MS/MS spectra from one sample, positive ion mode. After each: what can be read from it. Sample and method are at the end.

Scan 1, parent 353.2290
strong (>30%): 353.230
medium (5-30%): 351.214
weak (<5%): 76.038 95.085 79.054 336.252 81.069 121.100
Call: Tentative composition C18H34NaO5+. Retention time: 465 s.

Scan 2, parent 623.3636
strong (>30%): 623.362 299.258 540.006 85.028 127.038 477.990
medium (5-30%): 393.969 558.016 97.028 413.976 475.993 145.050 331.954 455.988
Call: Mass differences fit C12H20O10 to 299.258. Low-mass fragments fit 145.050 C7H5N4+, 127.038 C6H7O3+, 97.028 C5H5O2+, 85.028 C4H5O2+. Retention time: 634 s.

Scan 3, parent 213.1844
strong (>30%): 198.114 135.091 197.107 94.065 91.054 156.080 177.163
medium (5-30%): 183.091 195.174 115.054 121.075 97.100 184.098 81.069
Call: Likely formula C13H24O2 ([M+H]+, ion C13H25O2+). Retention time: 515 s.

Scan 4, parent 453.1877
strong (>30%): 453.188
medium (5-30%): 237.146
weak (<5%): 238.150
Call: Likely formula C24H30O7 ([M+Na]+, ion C24H30NaO7+). Likely class: Benzene and substituted derivatives. Another ion of the same compound would help confirm this. (p = 0.86). Retention time: 574 s.
Peak formulas, by exact mass: 237.146 C12H22NaO3+ | 453.188 precursor

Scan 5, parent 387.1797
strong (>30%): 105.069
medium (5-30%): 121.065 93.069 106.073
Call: [M+H]+ of C22H26O6; best candidate, uncertain: Cc1ccc(C2OC3COC(c4ccc(C)cc4)OC3C(C(O)CO)O2)cc1. (p = 0.51). Retention time: 548 s.
Chance of each structure for C22H26O6 [M+H]+: Cc1ccc(C2OC3COC(c4ccc(C)cc4)OC3C(C(O)CO)O2)cc1 (51%) | Cc1ccc(C2OCC(C3OC(c4ccc(C)cc4)OC3C(O)CO)O2)cc1 (5%) | Cc1ccc(C2OCC(C(O)C(O)C3COC(c4ccc(C)cc4)O3)O2)cc1 (4%) | something else (40%)
Peak formulas, by exact mass: 93.069 C7H9+ | 105.069 C8H9+ | 121.065 C8H9O+

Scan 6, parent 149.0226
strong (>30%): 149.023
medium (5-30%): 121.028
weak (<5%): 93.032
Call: Tentative composition C8H5O3+. (p = 0.81). Retention time: 464 s.
Peak formulas, by exact mass: 93.032 C6H5O+ (loss of C2O2) | 121.028 C7H5O2+ (loss of CO) | 149.023 precursor

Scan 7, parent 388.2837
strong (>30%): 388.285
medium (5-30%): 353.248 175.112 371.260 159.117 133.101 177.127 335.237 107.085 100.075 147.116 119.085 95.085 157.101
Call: Likely formula C24H37NO3 ([M+H]+, ion C24H38NO3+). Likely class: Steroids and steroid derivatives. (p = 0.82). Retention time: 537 s.
Chance of each structure for C24H37NO3 [M+H]+: CC(CCC(N)=O)C1CCC2C3CC(=O)C4CC(=O)CCC4(C)C3CCC12C (in silico) (8%) | CC(CCC(N)=O)C1CCC2C3C(=O)CC4CC(=O)CCC4(C)C3CCC12C (in silico) (7%) | something else (85%)
Peak formulas, by exact mass: 95.085 C7H11+ | 100.075 C5H10NO+ | 107.085 C8H11+ | 119.085 C9H11+ | 133.101 C10H13+ | 147.116 C11H15+ | 157.101 C12H13+ | 159.117 C12H15+ | 175.112 C12H15O+ | 177.127 C12H17O+ | 335.237 C24H31O+ (loss of 2 H2O + NH3) | 388.285 precursor

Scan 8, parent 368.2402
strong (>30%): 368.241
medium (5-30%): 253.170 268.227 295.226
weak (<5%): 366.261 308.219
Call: The ion is C18H35NNaO5+. Another ion of the same compound would help confirm this. Retention time: 456 s.

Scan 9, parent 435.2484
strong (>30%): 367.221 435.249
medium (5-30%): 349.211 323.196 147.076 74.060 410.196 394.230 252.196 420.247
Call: Formula candidates: C23H35N2O6+ (67% of fragment height). Low-mass fragments fit 147.076 C5H11N2O3+, 74.060 C3H8NO+. Retention time: 542 s.

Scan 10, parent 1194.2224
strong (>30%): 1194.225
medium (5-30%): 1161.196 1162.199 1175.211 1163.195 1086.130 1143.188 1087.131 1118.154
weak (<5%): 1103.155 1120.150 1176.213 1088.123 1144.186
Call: Mass differences fit H2O to 1176.213, C3H9NO2 to 1103.155. Retention time: 554 s.

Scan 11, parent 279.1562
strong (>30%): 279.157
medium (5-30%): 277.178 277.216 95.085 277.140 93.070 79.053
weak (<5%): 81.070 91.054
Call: Tentative composition C14H24NaO4+. Retention time: 468 s.

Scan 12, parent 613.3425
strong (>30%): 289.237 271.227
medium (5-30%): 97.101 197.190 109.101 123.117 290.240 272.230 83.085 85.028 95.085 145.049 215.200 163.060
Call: Tentative composition C28H53O14+. (p = 0.85). Retention time: 581 s.
Peak formulas, by exact mass: 83.085 C6H11+ | 85.028 C4H5O2+ | 95.085 C7H11+ | 97.101 C7H13+ | 109.101 C8H13+ | 123.117 C9H15+ | 145.049 C6H9O4+ | 163.060 C6H11O5+ | 197.190 C13H25O+ | 215.200 C13H27O2+ | 289.237 C16H33O4+

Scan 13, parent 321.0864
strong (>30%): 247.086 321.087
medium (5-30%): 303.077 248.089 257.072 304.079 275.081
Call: Likely formula C18H12N2O4 ([M+H]+, ion C18H13N2O4+). (p = 0.73). Retention time: 459 s.
Peak formulas, by exact mass: 247.086 C16H11N2O+ (loss of C2H2O3) | 275.081 C17H11N2O2+ (loss of CH2O2) | 303.077 C18H11N2O3+ (loss of H2O) | 321.087 precursor

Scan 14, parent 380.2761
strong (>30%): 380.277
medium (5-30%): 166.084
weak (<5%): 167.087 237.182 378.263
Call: Tentative composition C20H39NNaO4+. (p = 0.66). Retention time: 492 s.
Peak formulas, by exact mass: 166.084 C7H13NNaO2+ | 237.182 C13H26NaO2+ | 380.277 precursor

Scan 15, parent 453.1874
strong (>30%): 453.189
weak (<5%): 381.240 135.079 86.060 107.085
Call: The ion is C24H30NaO7+. Another ion of the same compound would help confirm this. Retention time: 596 s.

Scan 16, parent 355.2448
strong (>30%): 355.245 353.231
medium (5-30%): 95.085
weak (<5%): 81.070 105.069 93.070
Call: Low-mass fragments fit 105.069 C8H9+, 95.085 C7H11+, 93.070 C7H9+, 81.070 C6H9+. Retention time: 460 s.

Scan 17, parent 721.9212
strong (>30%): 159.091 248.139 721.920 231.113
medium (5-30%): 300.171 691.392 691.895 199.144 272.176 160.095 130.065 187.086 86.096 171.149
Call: Low-mass fragments fit 171.149 C9H19N2O+, 159.091 C10H11N2+, 130.065 C9H8N+, 86.096 C5H12N+. Commonly read as 159.091 (tryptophan immonium), though other structures fit. Retention time: 677 s.

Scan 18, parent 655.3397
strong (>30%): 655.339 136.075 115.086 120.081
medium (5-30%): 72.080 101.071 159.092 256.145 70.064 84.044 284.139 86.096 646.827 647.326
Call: Low-mass fragments fit 159.092 C10H11N2+, 136.075 C8H10NO+, 120.081 C8H10N+, 115.086 C5H11N2O+, 101.071 C4H9N2O+, 86.096 C5H12N+, 84.044 C4H6NO+, 70.064 C4H8N+. Commonly read as 159.092 (tryptophan immonium), 136.075 (tyrosine immonium), 120.081 (phenylalanine immonium), though other structures fit. Retention time: 646 s.

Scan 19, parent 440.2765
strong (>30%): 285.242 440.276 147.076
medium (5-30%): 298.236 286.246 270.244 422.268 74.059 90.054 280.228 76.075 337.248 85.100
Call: Low-mass fragments fit 147.076 C5H11N2O3+, 90.054 C3H8NO2+, 74.059 C3H8NO+. Retention time: 623 s.

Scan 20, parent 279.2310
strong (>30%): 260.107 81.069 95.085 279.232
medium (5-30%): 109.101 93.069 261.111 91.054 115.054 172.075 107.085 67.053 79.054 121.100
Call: The ion is C18H31O2+. (p = 0.99). Retention time: 518 s.
Peak formulas, by exact mass: 79.054 C6H7+ | 81.069 C6H9+ | 91.054 C7H7+ | 93.069 C7H9+ | 95.085 C7H11+ | 107.085 C8H11+ | 109.101 C8H13+ | 115.054 C9H7+ | 121.100 C9H13+ | 279.232 precursor

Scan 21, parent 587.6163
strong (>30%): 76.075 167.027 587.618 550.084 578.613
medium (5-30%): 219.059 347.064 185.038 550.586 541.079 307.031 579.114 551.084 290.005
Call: Low-mass fragments fit 76.075 C3H10NO+. Retention time: 565 s.

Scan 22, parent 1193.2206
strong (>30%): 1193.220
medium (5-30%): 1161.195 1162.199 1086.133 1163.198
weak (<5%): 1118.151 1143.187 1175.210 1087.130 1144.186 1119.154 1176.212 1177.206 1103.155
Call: Mass differences fit H2O to 1175.210, CH4O to 1161.195. Retention time: 553 s.

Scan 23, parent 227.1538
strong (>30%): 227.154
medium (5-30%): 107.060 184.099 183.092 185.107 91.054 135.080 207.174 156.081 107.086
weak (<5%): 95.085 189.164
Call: Likely N-Isopropyl-N-phenyl-p-phenylenediamine, CC(C)Nc1ccc(Nc2ccccc2)cc1 (C15H18N2, [M+H]+). Likely class: Organonitrogen compounds. (p = 0.88). Retention time: 605 s.
Chance of each structure for C15H18N2 [M+H]+: N-Isopropyl-N-phenyl-p-phenylenediamine, CC(C)Nc1ccc(Nc2ccccc2)cc1 (88%) | something else (12%)
Peak formulas, by exact mass: 91.054 C7H7+ | 95.085 C7H11+ | 107.060 C6H7N2+ | 107.086 C8H11+ | 156.081 C11H10N+ (loss of C4H9N) | 184.099 C12H12N2+• | 185.107 C12H13N2+ (loss of C3H6) | 227.154 precursor

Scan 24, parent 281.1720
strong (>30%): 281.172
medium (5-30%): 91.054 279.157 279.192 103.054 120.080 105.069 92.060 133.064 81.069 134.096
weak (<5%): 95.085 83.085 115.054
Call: Low-mass fragments fit 134.096 C9H12N+, 95.085 C7H11+, 83.085 C6H11+. Retention time: 472 s.

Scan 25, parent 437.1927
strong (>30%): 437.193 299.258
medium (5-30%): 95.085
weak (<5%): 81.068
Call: Tentative composition C24H30NaO6+. Retention time: 637 s.

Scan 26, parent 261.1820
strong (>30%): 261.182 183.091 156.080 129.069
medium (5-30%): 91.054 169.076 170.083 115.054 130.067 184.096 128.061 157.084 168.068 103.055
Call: No annotation. Retention time: 632 s.

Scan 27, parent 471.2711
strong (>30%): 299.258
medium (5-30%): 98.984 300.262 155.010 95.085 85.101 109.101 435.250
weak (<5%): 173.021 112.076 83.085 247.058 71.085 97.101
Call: The ion is C21H44O9P+. Retention time: 653 s.

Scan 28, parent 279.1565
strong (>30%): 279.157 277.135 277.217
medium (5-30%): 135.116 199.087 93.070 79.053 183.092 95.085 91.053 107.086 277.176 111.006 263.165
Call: Tentative composition C14H24NaO4+. Retention time: 503 s.

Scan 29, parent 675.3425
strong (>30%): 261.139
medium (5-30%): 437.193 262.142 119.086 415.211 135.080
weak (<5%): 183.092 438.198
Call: Low-mass fragments fit 135.080 C9H11O+, 119.086 C9H11+. Retention time: 619 s.

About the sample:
Mass spectrometer: impact II
Sample: run type: blank; method: positive mode, impact II
Study: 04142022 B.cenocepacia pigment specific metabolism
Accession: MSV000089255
